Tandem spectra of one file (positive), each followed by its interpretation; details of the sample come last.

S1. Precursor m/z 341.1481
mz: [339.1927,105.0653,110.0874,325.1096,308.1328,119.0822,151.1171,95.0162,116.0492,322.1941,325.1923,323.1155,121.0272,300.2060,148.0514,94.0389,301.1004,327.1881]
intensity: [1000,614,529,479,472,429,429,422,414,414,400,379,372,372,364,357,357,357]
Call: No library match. Formula: undetermined. Observed at 572 s.

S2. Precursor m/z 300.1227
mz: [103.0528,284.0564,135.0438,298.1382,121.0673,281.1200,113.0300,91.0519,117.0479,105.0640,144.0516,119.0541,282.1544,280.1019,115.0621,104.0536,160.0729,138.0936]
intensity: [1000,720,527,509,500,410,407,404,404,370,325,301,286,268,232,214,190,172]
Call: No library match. Formula: undetermined. By mass alone: 105.0640 C3H9N2O2+. Observed at 575 s.

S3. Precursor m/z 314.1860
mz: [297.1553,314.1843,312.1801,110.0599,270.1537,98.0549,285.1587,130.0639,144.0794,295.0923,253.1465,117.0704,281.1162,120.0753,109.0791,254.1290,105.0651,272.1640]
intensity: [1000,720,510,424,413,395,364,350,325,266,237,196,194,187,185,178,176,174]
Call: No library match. Formula: undetermined. Precursor loses NH3 to 297.1553. Observed at 576 s.

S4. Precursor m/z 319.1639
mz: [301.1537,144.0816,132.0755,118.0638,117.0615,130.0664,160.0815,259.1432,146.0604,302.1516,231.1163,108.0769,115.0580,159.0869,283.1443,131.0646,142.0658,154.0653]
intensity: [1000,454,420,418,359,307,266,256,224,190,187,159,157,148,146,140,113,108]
ion: ["C17H21N2O3+ (loss of H2O)","C10H10N+",null,"C8H8N+",null,"C9H8N+",null,"C15H19N2O2+ (loss of C2H4O2)","C9H8NO+",null,null,null,null,null,"C17H19N2O2+ (loss of 2 H2O)",null,"C10H8N+","C11H8N+"]
Call: Likely formula C17H22N2O4 ([M+H]+, ion C17H23N2O4+). Confidence 0.84. Observed at 581 s.

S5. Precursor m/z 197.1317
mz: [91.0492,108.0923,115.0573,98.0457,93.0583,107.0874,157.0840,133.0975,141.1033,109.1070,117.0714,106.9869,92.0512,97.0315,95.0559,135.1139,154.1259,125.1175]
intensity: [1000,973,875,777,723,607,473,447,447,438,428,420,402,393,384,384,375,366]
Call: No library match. Formula: undetermined. Precursor loses HNCO to 154.1259. By mass alone: 141.1033 C7H13N2O+. Observed at 584 s.

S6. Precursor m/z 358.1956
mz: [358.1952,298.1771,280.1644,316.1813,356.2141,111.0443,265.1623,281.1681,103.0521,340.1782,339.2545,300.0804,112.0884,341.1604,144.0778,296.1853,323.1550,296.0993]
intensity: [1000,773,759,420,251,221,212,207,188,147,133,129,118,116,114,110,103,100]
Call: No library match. Formula: undetermined. Precursor loses H2O + NH3 to 323.1550, C2H2O to 316.1813. Observed at 591 s.

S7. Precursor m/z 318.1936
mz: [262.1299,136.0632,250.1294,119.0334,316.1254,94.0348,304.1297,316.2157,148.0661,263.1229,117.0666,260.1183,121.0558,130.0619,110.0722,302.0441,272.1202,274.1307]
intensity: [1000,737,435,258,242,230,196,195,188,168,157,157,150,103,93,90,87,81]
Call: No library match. Formula: undetermined. Precursor loses C4H8 to 262.1299, C5H8 to 250.1294. Observed at 594 s.

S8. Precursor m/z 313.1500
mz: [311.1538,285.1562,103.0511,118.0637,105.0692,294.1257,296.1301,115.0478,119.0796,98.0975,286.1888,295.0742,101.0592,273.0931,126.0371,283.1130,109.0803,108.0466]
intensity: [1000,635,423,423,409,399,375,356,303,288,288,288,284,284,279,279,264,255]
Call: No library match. Formula: undetermined. By mass alone: 119.0796 C4H11N2O2+, 115.0478 C4H7N2O2+, 98.0975 C6H12N+. Observed at 601 s.

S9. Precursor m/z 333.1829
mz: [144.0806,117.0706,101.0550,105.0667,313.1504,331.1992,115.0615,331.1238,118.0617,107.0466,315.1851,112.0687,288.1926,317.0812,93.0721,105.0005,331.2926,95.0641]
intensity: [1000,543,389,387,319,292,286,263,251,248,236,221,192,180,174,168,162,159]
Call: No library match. Formula: undetermined. Observed at 607 s.

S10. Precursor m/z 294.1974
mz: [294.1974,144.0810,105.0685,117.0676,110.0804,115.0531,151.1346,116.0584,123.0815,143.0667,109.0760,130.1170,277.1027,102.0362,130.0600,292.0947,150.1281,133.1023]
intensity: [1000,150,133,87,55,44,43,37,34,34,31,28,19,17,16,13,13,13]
ion: ["C19H24N3+ (precursor)","C10H10N+","C8H9+","C9H9+",null,"C9H7+",null,null,null,null,"C6H9N2+",null,null,null,null,null,"C10H16N+","C10H13+"]
Call: Ion formula probably C19H24N3+. Confidence 0.58. Observed at 611 s.

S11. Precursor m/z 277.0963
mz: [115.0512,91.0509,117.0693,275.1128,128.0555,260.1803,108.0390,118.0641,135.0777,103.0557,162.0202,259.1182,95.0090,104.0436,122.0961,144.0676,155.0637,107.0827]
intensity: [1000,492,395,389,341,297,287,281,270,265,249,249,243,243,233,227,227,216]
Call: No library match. Formula: undetermined. Observed at 612 s.

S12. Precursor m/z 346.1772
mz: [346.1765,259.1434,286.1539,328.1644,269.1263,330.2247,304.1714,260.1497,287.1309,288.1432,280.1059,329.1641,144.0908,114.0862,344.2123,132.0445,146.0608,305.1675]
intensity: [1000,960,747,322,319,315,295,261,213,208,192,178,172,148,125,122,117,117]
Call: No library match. Ranked ion formulas (unconfirmed): C18H24N3O4+ 0.55. If right, neutral C18H23N3O4, [M+H]+. Assuming C18H24N3O4+: main product ions: 328.1644 C18H22N3O3+, 286.1539 C16H20N3O2+, 280.1059 C16H14N3O2+, 269.1263 C16H17N2O2+, 259.1434 C15H19N2O2+, 146.0608 C9H8NO+, 132.0445 C8H6NO+. Precursor loses H2O to 328.1644, C2H4O2 to 286.1539. Observed at 615 s.

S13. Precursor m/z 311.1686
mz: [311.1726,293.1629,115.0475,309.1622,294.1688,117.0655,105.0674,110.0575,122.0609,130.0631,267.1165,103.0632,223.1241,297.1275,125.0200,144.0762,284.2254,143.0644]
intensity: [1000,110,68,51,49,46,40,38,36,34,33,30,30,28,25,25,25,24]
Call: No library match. Formula: undetermined. Observed at 627 s.

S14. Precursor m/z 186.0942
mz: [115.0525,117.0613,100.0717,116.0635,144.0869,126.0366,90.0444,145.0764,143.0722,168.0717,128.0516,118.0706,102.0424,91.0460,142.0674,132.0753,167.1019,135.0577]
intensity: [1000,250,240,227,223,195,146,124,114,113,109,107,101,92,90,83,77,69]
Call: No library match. Ranked ion formulas (unconfirmed): C9H16NOS+ 0.17. Observed at 629 s.

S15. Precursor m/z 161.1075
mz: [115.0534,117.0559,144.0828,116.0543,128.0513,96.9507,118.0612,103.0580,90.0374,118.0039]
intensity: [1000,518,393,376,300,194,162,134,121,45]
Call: Likely formula C10H12N2 ([M+H]+, ion C10H13N2+). Observed at 629 s.

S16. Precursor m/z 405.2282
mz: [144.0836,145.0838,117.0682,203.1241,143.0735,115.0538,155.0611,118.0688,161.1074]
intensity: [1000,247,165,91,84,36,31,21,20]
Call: Ion formula probably C24H29N4O2+. Some main peaks are unassigned, so the spectrum may be mixed. Observed at 630 s.

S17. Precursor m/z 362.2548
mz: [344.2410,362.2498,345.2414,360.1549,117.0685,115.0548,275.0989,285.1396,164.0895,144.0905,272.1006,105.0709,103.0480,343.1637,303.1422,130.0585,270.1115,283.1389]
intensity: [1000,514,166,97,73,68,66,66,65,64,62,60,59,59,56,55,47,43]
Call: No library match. Ranked ion formulas (unconfirmed): C18H36NO6+ 0.81. If right, neutral C18H35NO6, [M+H]+. Assuming C18H36NO6+: peaks explained: 344.2410 C18H34NO5+, 164.0895 C6H14NO4+, 117.0685 C9H9+, 115.0548 C9H7+, 105.0709 C8H9+. Precursor loses H2O to 344.2410. Observed at 636 s.

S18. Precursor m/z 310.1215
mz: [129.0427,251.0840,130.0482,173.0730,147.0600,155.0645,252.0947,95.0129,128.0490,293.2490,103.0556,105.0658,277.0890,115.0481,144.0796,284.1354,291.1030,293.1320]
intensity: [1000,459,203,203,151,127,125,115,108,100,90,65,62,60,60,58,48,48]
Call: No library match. Ranked ion formulas (unconfirmed): C14H20N3O3S+ 0.19. By mass alone: 115.0481 C4H7N2O2+. Observed at 638 s.

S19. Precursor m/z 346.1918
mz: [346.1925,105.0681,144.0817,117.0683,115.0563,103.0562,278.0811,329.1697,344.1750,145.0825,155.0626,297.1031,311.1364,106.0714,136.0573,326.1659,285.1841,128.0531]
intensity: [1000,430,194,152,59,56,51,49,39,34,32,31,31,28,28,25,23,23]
ion: ["C22H24N3O+ (precursor)","C8H9+","C10H10N+","C9H9+",null,null,null,null,null,null,null,null,null,null,null,null,null,null]
Call: Ion formula probably C22H24N3O+. Confidence 0.58. Observed at 656 s.

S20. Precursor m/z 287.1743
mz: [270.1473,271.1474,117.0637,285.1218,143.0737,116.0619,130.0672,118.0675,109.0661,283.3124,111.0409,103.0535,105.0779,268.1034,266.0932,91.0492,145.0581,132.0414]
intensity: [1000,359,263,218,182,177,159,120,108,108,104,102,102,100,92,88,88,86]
ion: ["C17H20NO2+ (loss of NH3)",null,"C4H9N2O2+",null,null,null,null,null,"C7H9O+",null,null,"C8H7+",null,null,null,"C2H7N2O2+",null,null]
Call: Ion formula probably C17H23N2O2+. Confidence 0.69. Observed at 660 s.

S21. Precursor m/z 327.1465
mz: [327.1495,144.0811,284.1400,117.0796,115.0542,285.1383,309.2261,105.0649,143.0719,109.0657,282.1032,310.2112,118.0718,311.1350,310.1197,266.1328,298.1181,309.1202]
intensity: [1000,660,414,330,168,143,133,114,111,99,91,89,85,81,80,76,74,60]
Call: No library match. Ranked ion formulas (unconfirmed): C14H23N4O3S+ 0.16. Precursor loses NH3 to 310.1197, HNCO to 284.1400. By mass alone: 115.0542 C9H7+. Observed at 662 s.

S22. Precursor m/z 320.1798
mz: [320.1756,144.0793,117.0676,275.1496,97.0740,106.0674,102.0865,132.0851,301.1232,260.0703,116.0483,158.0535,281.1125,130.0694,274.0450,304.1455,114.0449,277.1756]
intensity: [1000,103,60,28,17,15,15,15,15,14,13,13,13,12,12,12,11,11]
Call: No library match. Formula: undetermined. Observed at 663 s.

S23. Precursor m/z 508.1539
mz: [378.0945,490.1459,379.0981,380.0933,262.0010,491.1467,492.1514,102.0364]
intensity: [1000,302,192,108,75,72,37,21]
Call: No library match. Ranked ion formulas (unconfirmed): C26H26N3O6S+ 0.15. Observed at 663 s.

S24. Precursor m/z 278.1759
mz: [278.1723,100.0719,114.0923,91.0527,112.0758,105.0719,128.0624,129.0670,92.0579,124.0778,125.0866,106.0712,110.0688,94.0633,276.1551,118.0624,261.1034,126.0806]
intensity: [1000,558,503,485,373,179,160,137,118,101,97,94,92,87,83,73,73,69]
ion: ["C16H24NO3+ (precursor)",null,"C6H12NO+","C7H7+","C6H10NO+",null,null,null,null,null,null,null,null,"C6H8N+",null,null,null,null]
Call: Ion formula probably C16H24NO3+. Confidence 0.61. Observed at 667 s.

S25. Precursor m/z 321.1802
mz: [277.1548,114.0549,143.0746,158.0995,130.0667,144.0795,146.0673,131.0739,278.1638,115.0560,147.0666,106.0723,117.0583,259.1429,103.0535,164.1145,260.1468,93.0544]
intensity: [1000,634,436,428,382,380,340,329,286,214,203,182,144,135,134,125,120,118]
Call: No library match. Formula: undetermined. By mass alone: 114.0549 C5H8NO2+. Observed at 671 s.

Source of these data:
Organism: Bacillus
Mass spectrometer: micrOTOF-Q II
This injection: insecticidal activity class: C; method: C18 reverse phase, ESI positive, micrOTOF-Q II; material: bacterial culture extract; medium: A1 liquid medium; extract: ethyl acetate; setting: marine, Antarctica
Data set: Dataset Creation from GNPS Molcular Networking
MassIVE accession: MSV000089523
